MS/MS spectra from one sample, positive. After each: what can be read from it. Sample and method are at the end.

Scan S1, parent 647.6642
[95.0853,46] C7H11+
[97.1010,41] C7H13+
[109.1009,100] C8H13+
[111.1166,38] C8H15+
[121.1008,25] C9H13+
[123.1164,61] C9H15+
[125.0958,27] C8H13O+
[125.1320,18] C9H17+
[137.1319,28] C10H17+
[149.1320,43] C11H17+
[151.1477,35] C11H19+
[191.1789,20] C14H23+
[589.4230,14]
[629.6606,19] C44H85O+ loss of H2O
Annotation: Ion C44H87O2+, likely [M+H]+ of C44H86O2; structure open. Estimated probability 0.81. It comes off at 68.4 min.

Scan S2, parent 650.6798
[97.1011,4] C7H13+
[109.1011,3] C8H13+
[111.1164,3] C8H15+
[267.2684,4] C18H35O+
[295.2990,25] C20H39O+
[310.3455,6] C21H44N+
[323.3301,21] C22H43O+
[326.3389,2] C21H44NO+
[328.3566,17] C21H46NO+
[338.3763,6] C23H48N+
[351.3611,2] C24H47O+
[356.3873,17] C23H50NO+
[632.6693,41] C43H86NO+ loss of H2O
[650.6763,100] precursor
Annotation: Tentative composition C43H88NO2+. A better scan would help confirm this. Estimated probability 0.71. It comes off at 68.4 min.

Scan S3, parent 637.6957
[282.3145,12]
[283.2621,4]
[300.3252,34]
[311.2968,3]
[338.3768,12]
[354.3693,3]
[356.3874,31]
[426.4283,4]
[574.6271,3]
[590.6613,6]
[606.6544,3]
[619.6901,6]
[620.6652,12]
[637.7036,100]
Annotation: Candidate ion formulas, none certain: C42H89N2O+ (64% of fragment height). It comes off at 68.5 min.

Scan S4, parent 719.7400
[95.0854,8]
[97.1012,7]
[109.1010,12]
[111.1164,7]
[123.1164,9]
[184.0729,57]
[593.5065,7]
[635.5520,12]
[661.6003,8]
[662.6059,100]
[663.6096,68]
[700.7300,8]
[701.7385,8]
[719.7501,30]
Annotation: By mass alone: 123.1164 C9H15+, 111.1164 C8H15+, 109.1010 C8H13+, 97.1012 C7H13+, 95.0854 C7H11+. It comes off at 68.5 min.

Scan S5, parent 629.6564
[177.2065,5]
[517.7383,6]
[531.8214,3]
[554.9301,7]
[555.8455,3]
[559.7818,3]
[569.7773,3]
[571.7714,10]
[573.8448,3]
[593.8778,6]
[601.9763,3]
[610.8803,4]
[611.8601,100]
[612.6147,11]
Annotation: Tentative composition C44H85O+. A better scan would help confirm this. It comes off at 68.6 min.

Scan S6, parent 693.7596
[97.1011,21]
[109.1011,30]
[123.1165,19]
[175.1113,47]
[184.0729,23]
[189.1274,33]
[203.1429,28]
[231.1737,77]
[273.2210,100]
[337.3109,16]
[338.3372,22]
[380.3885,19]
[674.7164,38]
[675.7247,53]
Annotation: By mass alone: 123.1165 C9H15+, 109.1011 C8H13+, 97.1011 C7H13+. It comes off at 68.6 min.

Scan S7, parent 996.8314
[93.0697,21] C7H9+
[95.0854,38] C7H11+
[97.0646,19] C6H9O+
[109.1009,19] C8H13+
[121.1008,27] C9H13+
[135.1162,22] C10H15+
[154.0259,19] C3H9NO4P+
[278.2835,23] C19H36N+
[279.2674,37] C19H35O+
[310.3097,42] C20H40NO+
[338.3406,100] C22H44NO+
[366.3718,44] C24H48NO+
[376.2603,55]
[560.5761,25] C38H74NO+
Annotation: Ion C59H115NO8P+, likely [M+H]+ of C59H114NO8P; structure open. Estimated probability 0.78. It comes off at 68.7 min.
Structure candidates for C59H114NO8P [M+H]+, most likely first: CCCCCCCCC=CCCCCCCCC(=O)OC(COC=CCCCCCCCCCCCCCCCC)COP(=O)(O)OCCNC(=O)CCCCCCCCCCCCCCCCC 0.21; other 0.79

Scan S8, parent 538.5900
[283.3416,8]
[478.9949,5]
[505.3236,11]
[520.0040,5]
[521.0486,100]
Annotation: Tentative composition C36H76NO+. It comes off at 68.7 min.

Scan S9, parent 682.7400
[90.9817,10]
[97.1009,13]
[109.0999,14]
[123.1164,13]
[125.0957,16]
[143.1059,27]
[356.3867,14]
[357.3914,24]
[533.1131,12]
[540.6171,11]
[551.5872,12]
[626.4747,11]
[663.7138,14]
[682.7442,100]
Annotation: Likely inorganic or metal-containing ion. A better scan would help confirm this. Estimated probability 0.64. It comes off at 68.7 min.

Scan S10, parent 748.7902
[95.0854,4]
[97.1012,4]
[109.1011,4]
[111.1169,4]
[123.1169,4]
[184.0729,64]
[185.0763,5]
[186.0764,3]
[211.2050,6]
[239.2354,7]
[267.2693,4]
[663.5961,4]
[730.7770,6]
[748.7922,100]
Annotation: By mass alone: 123.1169 C9H15+, 111.1169 C8H15+, 109.1011 C8H13+, 97.1012 C7H13+, 95.0854 C7H11+. It comes off at 68.7 min.

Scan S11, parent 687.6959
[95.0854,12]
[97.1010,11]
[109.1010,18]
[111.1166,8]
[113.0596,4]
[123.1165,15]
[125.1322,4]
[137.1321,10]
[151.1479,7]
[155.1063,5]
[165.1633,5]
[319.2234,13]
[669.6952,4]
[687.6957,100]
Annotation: By mass alone: 165.1633 C12H21+, 151.1479 C11H19+, 137.1321 C10H17+, 125.1322 C9H17+, 123.1165 C9H15+, 111.1166 C8H15+, 109.1010 C8H13+, 97.1010 C7H13+, 95.0854 C7H11+. It comes off at 68.7 min.

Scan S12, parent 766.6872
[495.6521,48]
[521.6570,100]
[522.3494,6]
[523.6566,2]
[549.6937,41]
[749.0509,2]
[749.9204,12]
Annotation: Composition C47H92NO6+; not identified further. A better scan would help confirm this. It comes off at 68.8 min.

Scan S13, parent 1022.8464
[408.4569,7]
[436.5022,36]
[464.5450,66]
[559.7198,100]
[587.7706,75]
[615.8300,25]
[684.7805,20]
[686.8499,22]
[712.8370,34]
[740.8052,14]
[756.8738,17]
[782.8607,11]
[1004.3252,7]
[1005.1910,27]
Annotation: Tentative composition C68H112NO5+. Another ion of the same compound would help confirm this. It comes off at 68.8 min.

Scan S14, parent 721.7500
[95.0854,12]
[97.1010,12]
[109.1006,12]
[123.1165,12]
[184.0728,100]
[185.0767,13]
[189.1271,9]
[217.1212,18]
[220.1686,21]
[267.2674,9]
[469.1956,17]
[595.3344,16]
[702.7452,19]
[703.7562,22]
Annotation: By mass alone: 123.1165 C9H15+, 109.1006 C8H13+, 97.1010 C7H13+, 95.0854 C7H11+. It comes off at 68.8 min.

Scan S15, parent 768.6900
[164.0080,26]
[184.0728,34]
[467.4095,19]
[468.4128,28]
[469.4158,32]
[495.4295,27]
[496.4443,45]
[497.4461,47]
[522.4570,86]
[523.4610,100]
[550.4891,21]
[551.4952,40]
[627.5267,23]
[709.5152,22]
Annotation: Not annotated. It comes off at 68.8 min.

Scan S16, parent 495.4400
[95.0854,93] C7H11+
[97.1010,26] C7H13+
[109.1010,69] C8H13+
[111.1167,16] C8H15+
[123.1166,33] C9H15+
[137.1320,14] C10H17+
[165.1633,5] C12H21+
[183.1741,14] C12H23O+
[211.2050,26] C14H27O+
[239.2367,6] C16H31O+
[383.1396,10]
[439.2018,21]
[476.5213,5]
[495.4389,100] precursor
Annotation: Tentative composition C31H59O4+. It comes off at 68.9 min.

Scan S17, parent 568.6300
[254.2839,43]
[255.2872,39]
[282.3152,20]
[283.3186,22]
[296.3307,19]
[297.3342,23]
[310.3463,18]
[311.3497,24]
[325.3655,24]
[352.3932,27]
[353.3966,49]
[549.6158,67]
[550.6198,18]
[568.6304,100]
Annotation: Likely inorganic or metal-containing ion. A better scan would help confirm this. Estimated probability 0.74. It comes off at 68.9 min.

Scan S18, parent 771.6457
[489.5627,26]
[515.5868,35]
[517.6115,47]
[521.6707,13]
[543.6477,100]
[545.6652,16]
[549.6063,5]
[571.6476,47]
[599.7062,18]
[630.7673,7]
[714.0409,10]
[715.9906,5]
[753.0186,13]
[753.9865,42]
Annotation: Composition C47H88NaO6+; not identified further. A better scan would help confirm this. It comes off at 69.0 min.

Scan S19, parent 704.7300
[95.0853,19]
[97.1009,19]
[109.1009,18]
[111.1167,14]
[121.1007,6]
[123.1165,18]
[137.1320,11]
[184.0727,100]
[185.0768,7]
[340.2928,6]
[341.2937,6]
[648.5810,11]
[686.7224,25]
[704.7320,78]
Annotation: Precursor loses H2O to 686.7224. By mass alone: 137.1320 C10H17+, 123.1165 C9H15+, 121.1007 C9H13+, 111.1167 C8H15+, 109.1009 C8H13+, 97.1009 C7H13+, 95.0853 C7H11+. It comes off at 69.0 min.

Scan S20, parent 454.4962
[282.3149,66] C19H40N+
[283.3225,9]
[284.3305,37] C19H42N+
[300.3252,100] C19H42NO+
[410.4709,4]
[454.4969,80] precursor
Annotation: Ion C30H64NO+, likely [M]+ of C30H64NO; structure open. Estimated probability 0.78. It comes off at 69.0 min.

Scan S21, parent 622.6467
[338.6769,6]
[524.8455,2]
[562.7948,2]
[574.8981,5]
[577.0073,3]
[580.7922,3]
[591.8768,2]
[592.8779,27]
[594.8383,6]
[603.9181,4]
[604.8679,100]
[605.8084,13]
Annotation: Tentative composition C41H84NO2+. A better scan would help confirm this. It comes off at 69.0 min.

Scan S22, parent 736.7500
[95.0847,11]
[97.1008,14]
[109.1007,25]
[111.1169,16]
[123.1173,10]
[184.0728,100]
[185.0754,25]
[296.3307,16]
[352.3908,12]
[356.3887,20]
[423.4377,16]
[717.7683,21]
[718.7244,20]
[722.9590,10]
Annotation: By mass alone: 123.1173 C9H15+, 111.1169 C8H15+, 109.1007 C8H13+, 97.1008 C7H13+, 95.0847 C7H11+. It comes off at 69.1 min.

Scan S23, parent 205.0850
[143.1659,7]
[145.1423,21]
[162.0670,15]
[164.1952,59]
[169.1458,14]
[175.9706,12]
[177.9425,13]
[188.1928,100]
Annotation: Tentative composition C12H13O3+. May be an in-source fragment. Much of the strong signal is not assigned to this ion. It comes off at 69.1 min.

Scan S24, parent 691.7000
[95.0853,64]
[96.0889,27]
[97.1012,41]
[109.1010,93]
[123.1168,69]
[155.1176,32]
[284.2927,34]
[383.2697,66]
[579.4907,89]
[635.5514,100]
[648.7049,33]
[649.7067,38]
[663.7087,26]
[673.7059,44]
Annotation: Precursor loses CO to 663.7087. By mass alone: 123.1168 C9H15+, 109.1010 C8H13+, 97.1012 C7H13+, 95.0853 C7H11+. It comes off at 69.1 min.

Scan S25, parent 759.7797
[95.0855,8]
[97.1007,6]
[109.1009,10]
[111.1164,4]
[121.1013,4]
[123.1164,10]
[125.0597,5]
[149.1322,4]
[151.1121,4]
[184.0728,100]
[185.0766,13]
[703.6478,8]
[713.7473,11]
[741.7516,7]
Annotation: By mass alone: 123.1164 C9H15+, 109.1009 C8H13+, 97.1007 C7H13+, 95.0855 C7H11+. It comes off at 69.1 min.

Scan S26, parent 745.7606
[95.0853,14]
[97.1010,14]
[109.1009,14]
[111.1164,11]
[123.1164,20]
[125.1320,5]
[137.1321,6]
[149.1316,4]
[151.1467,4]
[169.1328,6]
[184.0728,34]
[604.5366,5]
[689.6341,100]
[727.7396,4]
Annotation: By mass alone: 137.1321 C10H17+, 123.1164 C9H15+, 111.1164 C8H15+, 109.1009 C8H13+, 97.1010 C7H13+, 95.0853 C7H11+. It comes off at 69.2 min.

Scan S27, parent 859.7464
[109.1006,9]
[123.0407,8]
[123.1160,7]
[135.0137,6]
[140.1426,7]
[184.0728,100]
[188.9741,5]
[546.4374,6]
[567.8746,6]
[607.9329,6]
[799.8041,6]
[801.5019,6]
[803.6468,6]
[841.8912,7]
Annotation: By mass alone: 140.1426 C9H18N+, 123.1160 C9H15+, 109.1006 C8H13+. It comes off at 69.2 min.

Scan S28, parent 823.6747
[95.0853,32] C7H11+
[97.1010,16] C7H13+
[109.1010,24] C8H13+
[121.1008,20] C9H13+
[123.1166,16] C9H15+
[135.1164,20] C10H15+
[298.3093,18]
[519.4399,13]
[521.4555,25]
[547.4706,37]
[569.4529,25]
[664.6956,37]
[665.6970,20] C48H89+
[823.6761,100] precursor
Annotation: Tentative composition C51H92NaO6+. Estimated probability 0.61. It comes off at 69.2 min.

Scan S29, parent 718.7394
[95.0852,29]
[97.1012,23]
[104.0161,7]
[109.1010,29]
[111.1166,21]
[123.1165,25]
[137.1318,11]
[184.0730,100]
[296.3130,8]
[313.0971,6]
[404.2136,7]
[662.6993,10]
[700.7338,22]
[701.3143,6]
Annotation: By mass alone: 137.1318 C10H17+, 123.1165 C9H15+, 111.1166 C8H15+, 109.1010 C8H13+, 97.1012 C7H13+, 95.0852 C7H11+. It comes off at 69.4 min.

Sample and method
Sample origin: Homo sapiens
MS platform: LTQ Orbitrap Velos
Time: 12 h
Treatment: icMERS-CoV infection
Method: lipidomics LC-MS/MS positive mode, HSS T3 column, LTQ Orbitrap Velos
Material: primary human airway epithelial cells
Dataset: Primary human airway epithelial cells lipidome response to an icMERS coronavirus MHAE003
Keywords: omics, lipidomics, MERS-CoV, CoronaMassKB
